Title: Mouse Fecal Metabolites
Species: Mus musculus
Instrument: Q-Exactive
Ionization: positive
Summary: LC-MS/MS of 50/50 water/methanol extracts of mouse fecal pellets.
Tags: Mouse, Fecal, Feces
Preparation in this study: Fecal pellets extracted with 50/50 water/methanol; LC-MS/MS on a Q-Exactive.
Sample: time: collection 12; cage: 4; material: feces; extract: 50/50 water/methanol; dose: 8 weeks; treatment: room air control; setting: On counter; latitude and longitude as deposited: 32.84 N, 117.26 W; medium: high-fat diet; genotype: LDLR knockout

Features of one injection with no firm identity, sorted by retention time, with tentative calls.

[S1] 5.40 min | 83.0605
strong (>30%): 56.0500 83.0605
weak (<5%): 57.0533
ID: C4H7N2+; most likely C4H6N2 as [M+H]+. No structure assigned.
Candidates for C4H6N2 [M+H]+, with the chance of each: 0.29 Fomepizole, Cc1cn[nH]c1; 0.08 4-methylimidazole, Cc1cnc[nH]1; 0.08 1-Methylimidazole, Cn1ccnc1; 0.04 2-Methylimidazole, Cc1ncc[nH]1; 0.51 other
Assigned peaks: 56.0500 C3H6N+ loss of HCN; 83.0605 C4H7N2+ precursor

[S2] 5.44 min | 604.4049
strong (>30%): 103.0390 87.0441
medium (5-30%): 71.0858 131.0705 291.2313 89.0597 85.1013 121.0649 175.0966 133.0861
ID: [M+NH4]+ of C31H54O10; a weak lead is CCCCCCCCCc1ccc(OCCOCCOCCOCCOCCOCCOCCOCC(=O)O)cc1 or something close to it. Likely class: Phenol ethers.
Candidates for C31H54O10 [M+NH4]+, with the chance of each: 0.39 CCCCCCCCCc1ccc(OCCOCCOCCOCCOCCOCCOCCOCC(=O)O)cc1; 0.05 CCC(C)CCC(CC)c1ccc(OCCOCCOCCOCCOCCOCCOCCOCC(=O)O)cc1; 0.03 CCCCCCC(C)(C)c1ccc(OCCOCCOCCOCCOCCOCCOCCOCC(=O)O)cc1 (in silico); 0.53 other
Assigned peaks: 71.0858 C5H11+; 85.1013 C6H13+; 87.0441 C4H7O2+; 89.0597 C4H9O2+; 103.0390 C4H7O3+; 121.0649 C8H9O+; 131.0705 C6H11O3+; 133.0861 C6H13O3+; 175.0966 C8H15O4+; 291.2313 C19H31O2+

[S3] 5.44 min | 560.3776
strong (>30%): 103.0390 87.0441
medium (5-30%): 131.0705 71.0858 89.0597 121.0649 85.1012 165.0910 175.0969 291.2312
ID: [M+NH4]+ of C29H50O9; a weak lead is CCCCCCCCCc1ccc(OCCOCCOCCOCCOCCOCCOCC(=O)O)cc1 or something close to it.
Candidates for C29H50O9 [M+NH4]+, with the chance of each: 0.36 CCCCCCCCCc1ccc(OCCOCCOCCOCCOCCOCCOCC(=O)O)cc1; 0.08 CCC(C)CCC(CC)c1ccc(OCCOCCOCCOCCOCCOCCOCC(=O)O)cc1; 0.56 other
Assigned peaks: 71.0858 C5H11+; 85.1012 C6H13+; 87.0441 C4H7O2+; 89.0597 C4H9O2+; 103.0390 C4H7O3+; 121.0649 C8H9O+; 131.0705 C6H11O3+; 165.0910 C10H13O2+; 175.0969 C8H15O4+; 291.2312 C19H31O2+

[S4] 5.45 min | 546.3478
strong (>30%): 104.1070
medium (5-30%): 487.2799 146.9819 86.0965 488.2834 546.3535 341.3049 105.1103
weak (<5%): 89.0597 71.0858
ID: By mass alone: 104.1070 C5H14NO+, 86.0965 C5H12N+. Commonly read as 104.1070 (choline), though other structures fit.

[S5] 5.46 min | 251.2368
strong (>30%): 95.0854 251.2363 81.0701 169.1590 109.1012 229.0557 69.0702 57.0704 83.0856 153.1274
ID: C17H31O+; most likely C17H30O as [M+H]+. No structure assigned. Likely class: Organooxygen compounds.
Candidates for C17H30O [M+H]+, with the chance of each: 0.11 CCCCCCCCC(=O)C=CC1CCCCC1 (in silico); 0.89 other
Assigned peaks: 57.0704 C4H9+; 69.0702 C5H9+; 81.0701 C6H9+; 83.0856 C6H11+; 95.0854 C7H11+; 109.1012 C8H13+; 153.1274 C10H17O+ loss of C7H14; 169.1590 C11H21O+ loss of C6H10; 251.2363 C17H31O+ precursor

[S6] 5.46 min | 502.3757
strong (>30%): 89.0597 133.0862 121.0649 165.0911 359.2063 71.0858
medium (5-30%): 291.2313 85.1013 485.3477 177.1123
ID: [M+NH4]+ of C27H48O7; a weak lead is CCCCCCCCCc1ccc(OCCOCCOCCOCCOCCOCCO)cc1 or something close to it. Likely class: Benzene and substituted derivatives.
Candidates for C27H48O7 [M+NH4]+, with the chance of each: 0.21 CCCCCCC(C)(C)c1ccc(OCCOCCOCCOCCOCCOCCO)cc1; 0.14 CCCCCCCCCc1ccc(OCCOCCOCCOCCOCCOCCO)cc1; 0.65 other
Assigned peaks: 71.0858 C5H11+; 85.1013 C6H13+; 121.0649 C8H9O+; 165.0911 C10H13O2+; 359.2063 C18H31O7+; 485.3477 C27H49O7+ loss of NH3

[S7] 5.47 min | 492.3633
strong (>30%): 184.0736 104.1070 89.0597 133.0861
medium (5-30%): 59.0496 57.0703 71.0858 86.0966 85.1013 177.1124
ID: By mass alone: 133.0861 C6H13O3+, 104.1070 C5H14NO+, 89.0597 C4H9O2+, 86.0966 C5H12N+, 85.1013 C6H13+, 71.0858 C5H11+, 59.0496 C3H7O+, 57.0703 C4H9+. Commonly read as 133.0861 (polyethylene glycol unit), 104.1070 (choline), 89.0597 (polyethylene glycol unit), though other structures fit.

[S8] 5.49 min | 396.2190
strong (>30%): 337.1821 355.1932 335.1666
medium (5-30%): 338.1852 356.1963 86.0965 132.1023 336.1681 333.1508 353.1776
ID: Formula candidates: C21H34NO4S+ (71% of fragment height). The first would be C21H33NO4S as [M+H]+. Under C21H34NO4S+: fragment formulas: 355.1932 C19H31O4S+, 353.1776 C19H29O4S+, 337.1821 C19H29O3S+, 335.1666 C19H27O3S+, 333.1508 C19H25O3S+, 132.1023 C6H14NO2+, 86.0965 C5H12N+.

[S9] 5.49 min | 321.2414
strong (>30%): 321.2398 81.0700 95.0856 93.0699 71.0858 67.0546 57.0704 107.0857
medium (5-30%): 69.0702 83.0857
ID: C18H34NaO3+; most likely C18H34O3 as [M+Na]+. No structure assigned. Likely class: Fatty Acyls. Another ion of the same compound would help confirm this.
Assigned peaks: 57.0704 C4H9+; 67.0546 C5H7+; 69.0702 C5H9+; 71.0858 C5H11+; 81.0700 C6H9+; 83.0857 C6H11+; 93.0699 C7H9+; 95.0856 C7H11+; 107.0857 C8H11+; 321.2398 C18H34NaO3+ precursor

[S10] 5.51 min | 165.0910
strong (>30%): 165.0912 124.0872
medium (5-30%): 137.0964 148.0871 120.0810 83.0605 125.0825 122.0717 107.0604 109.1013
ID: Precursor loses CO to 137.0964. By mass alone: 137.0964 C9H13O+, 120.0810 C8H10N+, 109.1013 C8H13+, 107.0604 C6H7N2+. Commonly read as 120.0810 (phenylalanine immonium), though other structures fit.

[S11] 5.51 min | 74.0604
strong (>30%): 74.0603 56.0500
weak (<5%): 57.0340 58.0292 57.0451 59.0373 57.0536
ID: C3H8NO+; most likely C3H7NO as [M+H]+. No structure assigned.
Candidates for C3H7NO [M+H]+, with the chance of each: 0.42 Aminoacetone, CC(=O)CN; 0.06 Acetone oxime, CC(C)=NO; 0.03 N-Methylacetamide, CNC(C)=O; 0.03 3-Aminopropanal, NCCC=O; 0.46 other
Assigned peaks: 56.0500 C3H6N+ loss of H2O; 57.0340 C3H5O+ loss of NH3; 58.0292 C2H4NO+ loss of CH4; 74.0603 C3H8NO+ precursor

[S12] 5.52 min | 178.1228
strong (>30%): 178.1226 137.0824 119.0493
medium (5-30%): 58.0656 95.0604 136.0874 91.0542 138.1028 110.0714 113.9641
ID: Composition C11H16NO+; not identified further.

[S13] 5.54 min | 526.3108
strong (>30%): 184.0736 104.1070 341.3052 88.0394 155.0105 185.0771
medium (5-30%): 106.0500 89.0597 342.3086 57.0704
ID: A weak lead: LPS 18:0, C24H48NO9P, [M+H]+. This scan alone may not settle the call.
Assigned peaks: 57.0704 C4H9+; 88.0394 C3H6NO2+; 89.0597 C4H9O2+; 104.1070 C5H14NO+; 106.0500 C3H8NO3+; 155.0105 C3H8O5P+; 184.0736 C5H15NO4P+; 341.3052 C21H41O3+

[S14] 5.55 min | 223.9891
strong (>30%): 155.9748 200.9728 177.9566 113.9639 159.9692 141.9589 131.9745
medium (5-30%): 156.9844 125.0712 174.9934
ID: Likely inorganic or metal-containing ion.

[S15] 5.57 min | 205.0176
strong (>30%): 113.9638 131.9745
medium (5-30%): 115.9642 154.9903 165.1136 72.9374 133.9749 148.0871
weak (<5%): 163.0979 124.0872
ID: Reads as iron adduct ion (FeC7H9N4+).
